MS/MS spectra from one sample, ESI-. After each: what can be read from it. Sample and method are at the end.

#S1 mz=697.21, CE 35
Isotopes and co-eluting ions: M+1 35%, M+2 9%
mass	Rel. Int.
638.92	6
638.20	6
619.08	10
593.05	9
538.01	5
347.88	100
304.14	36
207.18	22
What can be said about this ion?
Best ion formula, uncertain: C32H37N6O8S2-. This ion alone may not settle the call. Eluted at 1.3 min.

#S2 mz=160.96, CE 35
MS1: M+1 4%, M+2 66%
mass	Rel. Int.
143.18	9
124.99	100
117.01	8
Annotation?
Best ion formula, uncertain: C6H3Cl2O-. This scan alone may not settle the call. Eluted at 1.3 min.

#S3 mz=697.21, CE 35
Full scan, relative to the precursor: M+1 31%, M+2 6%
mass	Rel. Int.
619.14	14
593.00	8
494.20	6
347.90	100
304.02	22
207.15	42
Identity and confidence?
Best ion formula, uncertain: C32H37N6O8S2-. This ion alone may not settle the call. Eluted at 1.4 min.

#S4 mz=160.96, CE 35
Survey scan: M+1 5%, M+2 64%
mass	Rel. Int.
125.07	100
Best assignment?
Best ion formula, uncertain: C6H3Cl2O-. This scan alone may not settle the call. Eluted at 1.4 min.

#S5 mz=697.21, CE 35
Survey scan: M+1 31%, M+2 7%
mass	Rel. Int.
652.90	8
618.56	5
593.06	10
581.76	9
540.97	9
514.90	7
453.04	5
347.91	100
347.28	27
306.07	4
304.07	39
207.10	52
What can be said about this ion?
Best ion formula, uncertain: C32H37N6O8S2-. This ion alone may not settle the call. Eluted at 1.4 min.

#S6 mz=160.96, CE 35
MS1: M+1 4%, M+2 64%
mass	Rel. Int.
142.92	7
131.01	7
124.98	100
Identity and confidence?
Best ion formula, uncertain: C6H3Cl2O-. Possibly formed in the source. Eluted at 1.4 min.

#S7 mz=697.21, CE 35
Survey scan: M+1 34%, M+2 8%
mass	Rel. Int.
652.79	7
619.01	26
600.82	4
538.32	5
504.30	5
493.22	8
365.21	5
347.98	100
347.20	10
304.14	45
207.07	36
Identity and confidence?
[2M-H]- of C16H19N3O4S; a weak lead is Ampicillin, CC1(C)SC2C(NC(=O)C(N)c3ccccc3)C(=O)N2C1C(=O)O or something close to it. This ion alone may not settle the call. Eluted at 1.4 min.

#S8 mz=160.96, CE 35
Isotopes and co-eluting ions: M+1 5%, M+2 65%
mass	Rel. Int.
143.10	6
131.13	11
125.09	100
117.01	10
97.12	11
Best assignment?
Best ion formula, uncertain: C6H3Cl2O-. This scan alone may not settle the call. Eluted at 1.4 min.

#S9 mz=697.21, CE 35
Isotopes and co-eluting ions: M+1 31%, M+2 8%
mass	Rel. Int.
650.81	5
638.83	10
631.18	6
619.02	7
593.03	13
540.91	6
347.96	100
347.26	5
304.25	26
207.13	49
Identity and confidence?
[2M-H]- of C16H19N3O4S; a weak lead is Ampicillin, CC1(C)SC2C(NC(=O)C(N)c3ccccc3)C(=O)N2C1C(=O)O or something close to it. This ion alone may not settle the call. Eluted at 1.4 min.

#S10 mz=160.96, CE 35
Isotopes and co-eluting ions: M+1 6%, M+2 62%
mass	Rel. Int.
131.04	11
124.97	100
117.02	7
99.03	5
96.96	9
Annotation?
Best ion formula, uncertain: C6H3Cl2O-. This scan alone may not settle the call. Eluted at 1.5 min.

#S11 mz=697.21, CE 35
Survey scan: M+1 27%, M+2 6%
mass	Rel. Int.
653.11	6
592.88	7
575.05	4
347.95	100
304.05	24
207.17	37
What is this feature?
[2M-H]- of C16H19N3O4S; a weak lead is Ampicillin, CC1(C)SC2C(NC(=O)C(N)c3ccccc3)C(=O)N2C1C(=O)O or something close to it. This ion alone may not settle the call. Eluted at 1.5 min.

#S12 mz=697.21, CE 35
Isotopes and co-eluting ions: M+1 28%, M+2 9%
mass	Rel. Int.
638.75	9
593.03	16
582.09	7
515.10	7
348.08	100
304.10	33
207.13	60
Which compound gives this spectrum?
[2M-H]- of C16H19N3O4S; a weak lead is Ampicillin, CC1(C)SC2C(NC(=O)C(N)c3ccccc3)C(=O)N2C1C(=O)O or something close to it. This ion alone may not settle the call. Eluted at 1.5 min.

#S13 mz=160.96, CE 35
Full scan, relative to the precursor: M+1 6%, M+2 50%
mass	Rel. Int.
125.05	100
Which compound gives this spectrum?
Best ion formula, uncertain: C6H3Cl2O-. This scan alone may not settle the call. Eluted at 1.5 min.

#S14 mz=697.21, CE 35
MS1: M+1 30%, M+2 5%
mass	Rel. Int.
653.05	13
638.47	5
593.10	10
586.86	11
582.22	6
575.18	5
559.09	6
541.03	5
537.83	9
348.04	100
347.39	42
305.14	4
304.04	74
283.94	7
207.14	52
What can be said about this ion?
[2M-H]- of C16H19N3O4S; a weak lead is Ampicillin, CC1(C)SC2C(NC(=O)C(N)c3ccccc3)C(=O)N2C1C(=O)O or something close to it. This ion alone may not settle the call. Eluted at 1.5 min.

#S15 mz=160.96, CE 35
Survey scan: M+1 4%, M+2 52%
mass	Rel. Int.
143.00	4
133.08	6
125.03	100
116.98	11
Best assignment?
Best ion formula, uncertain: C6H3Cl2O-. This scan alone may not settle the call. Eluted at 1.5 min.

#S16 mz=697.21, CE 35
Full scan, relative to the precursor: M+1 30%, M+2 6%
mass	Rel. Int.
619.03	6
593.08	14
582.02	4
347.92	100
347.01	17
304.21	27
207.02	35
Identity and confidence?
Best ion formula, uncertain: C32H37N6O8S2-. This ion alone may not settle the call. Eluted at 1.6 min.

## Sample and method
Listed for the study as a whole: Jatropha curcas, blank sample
Instrument: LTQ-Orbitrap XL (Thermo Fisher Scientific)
Sample: tissue: fruit; isolate: KDRI2022_SE15_JC0001; organism: Jatropha curcas; dev stage: stage 1 (female flower-buds)
Project: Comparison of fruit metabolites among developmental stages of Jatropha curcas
